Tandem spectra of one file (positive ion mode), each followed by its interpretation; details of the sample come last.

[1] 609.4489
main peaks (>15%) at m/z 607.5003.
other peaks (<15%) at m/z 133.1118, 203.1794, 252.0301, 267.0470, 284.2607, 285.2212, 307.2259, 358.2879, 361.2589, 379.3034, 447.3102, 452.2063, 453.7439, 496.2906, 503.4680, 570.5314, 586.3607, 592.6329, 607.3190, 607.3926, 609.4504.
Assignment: Ion formula probably C39H61O5+. A better scan would help confirm this. Much of the strong signal is not assigned to this ion. Retention 10.0 min.

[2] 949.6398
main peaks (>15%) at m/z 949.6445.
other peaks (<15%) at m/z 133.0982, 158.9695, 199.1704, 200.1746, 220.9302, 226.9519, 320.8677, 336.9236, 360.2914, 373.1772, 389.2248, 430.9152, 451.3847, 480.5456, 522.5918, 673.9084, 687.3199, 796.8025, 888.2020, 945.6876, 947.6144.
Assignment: Ion formula probably C48H94NaO16+. This ion alone may not settle the call. Retention 10.0 min.

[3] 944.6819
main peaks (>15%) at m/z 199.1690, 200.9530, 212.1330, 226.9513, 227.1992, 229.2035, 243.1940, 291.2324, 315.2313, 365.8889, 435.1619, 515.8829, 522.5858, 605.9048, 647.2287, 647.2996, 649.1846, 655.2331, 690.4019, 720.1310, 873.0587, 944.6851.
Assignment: Ion formula probably C48H98NO16+. A better scan would help confirm this. Retention 10.1 min.

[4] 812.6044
main peaks (>15%) at m/z 199.1689 [C12H23O2+], 200.1723, 227.1999 [C14H27O2+], 812.6120 [C42H86NO13+ (precursor)].
other peaks (<15%) at m/z 93.0872, 158.9611, 183.1757 [C12H23O+], 199.1152, 226.9479, 228.2050, 229.2056, 242.9200, 245.1087, 265.9623, 333.2491, 362.9373, 600.6852, 619.4081, 673.2991, 674.2998, 674.4776, 810.5593.
Assignment: Likely CCCCCCCCCCCC(=O)OCCOCCOCCOCCOCCOCCOCCOCCOCCOCCOC(=O)CCCCCCCCC or a close isomer (C42H82O13, [M+NH4]+). Estimated probability 0.70. Retention 10.3 min.
Possible structures for C42H82O13 [M+NH4]+ (probability): CCCCCCCCCCCC(=O)OCCOCCOCCOCCOCCOCCOCCOCCOCCOCCOC(=O)CCCCCCCCC: 0.70; something else: 0.30

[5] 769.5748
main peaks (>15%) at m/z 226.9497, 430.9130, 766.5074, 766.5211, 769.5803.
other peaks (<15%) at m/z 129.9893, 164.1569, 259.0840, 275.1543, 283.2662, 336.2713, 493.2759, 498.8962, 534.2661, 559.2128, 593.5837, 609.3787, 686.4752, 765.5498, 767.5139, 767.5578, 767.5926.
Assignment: Ion formula probably C44H82O8P+. This ion alone may not settle the call. Much of the strong signal is not assigned to this ion. Retention 10.6 min.

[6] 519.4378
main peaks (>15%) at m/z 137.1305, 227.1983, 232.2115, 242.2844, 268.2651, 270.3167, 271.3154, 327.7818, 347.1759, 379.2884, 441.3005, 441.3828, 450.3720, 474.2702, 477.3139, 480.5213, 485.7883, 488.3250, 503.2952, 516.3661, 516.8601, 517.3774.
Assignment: Ion formula probably C33H59O4+. This ion alone may not settle the call. Much of the strong signal is not assigned to this ion. Retention 10.8 min.

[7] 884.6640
main peaks (>15%) at m/z 199.1685 [C12H23O2+], 227.1996 [C14H27O2+], 255.2321 [C16H31O2+], 455.3125 [C29H43O4+], 884.6663 [C46H94NO14+ (precursor)].
other peaks (<15%) at m/z 183.1863, 200.1675, 226.9515, 227.2372 [C15H31O+], 228.2079, 256.2399, 339.2522 [C20H35O4+], 352.8279, 455.2628, 456.3227 [C32H42NO+], 494.5691 [C34H72N+], 595.1778, 610.9368, 744.8652, 747.4918, 815.4982, 882.6554.
Assignment: Likely CCCCCCCCCCCC(=O)OCCOCCOCCOCCOCCOCCOCCOCCOCCOCCOCCOC(=O)CCCCCCCCCCC or a close isomer (C46H90O14, [M+NH4]+). A better scan would help confirm this. Estimated probability 0.74. Retention 11.0 min.
Possible structures for C46H90O14 [M+NH4]+ (probability): CCCCCCCCCCCC(=O)OCCOCCOCCOCCOCCOCCOCCOCCOCCOCCOCCOC(=O)CCCCCCCCCCC: 0.74; something else: 0.26

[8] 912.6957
main peaks (>15%) at m/z 227.2004 [C14H27O2+], 255.2308 [C16H31O2+], 912.6934 [C48H98NO14+ (precursor)].
other peaks (<15%) at m/z 199.1681 [C12H23O2+], 228.2048, 256.2336, 283.2623 [C18H35O2+], 494.5555, 494.5946.
Assignment: Likely formula C48H94O14 ([M+NH4]+, ion C48H98NO14+). Class: Glycerolipids. Estimated probability 0.84. Retention 11.7 min.
Possible structures for C48H94O14 [M+NH4]+ (probability): CCCCCCCCCCCCCC(=O)OCCOCCOCCOCCOCCOCCOCCOCCOCCOCCOCCOC(=O)CCCCCCCCCCC (in silico): 0.23; something else: 0.77

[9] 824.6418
main peaks (>15%) at m/z 227.2007 [C14H27O2+], 228.2039, 255.2321 [C16H31O2+], 256.2354, 824.6480 [C44H90NO12+ (precursor)].
other peaks (<15%) at m/z 205.1853, 226.9543, 430.9174, 686.4368.
Assignment: Likely formula C44H86O12 ([M+NH4]+, ion C44H90NO12+). Estimated probability 0.74. Retention 11.8 min.
Possible structures for C44H86O12 [M+NH4]+ (probability): CCCCCCCCCCCCCC(=O)OCCOCCOCCOCCOCCOCCOCCOCCOCCOC(=O)CCCCCCCCCCC (in silico): 0.23; something else: 0.77

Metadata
Species: Cyanobacteria
Mass spectrometer: maXis
Preparation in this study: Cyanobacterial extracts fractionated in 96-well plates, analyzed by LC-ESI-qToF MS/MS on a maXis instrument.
Sample: method: LC-ESI-qToF MS/MS, maXis
Data set: Cyanobacteria
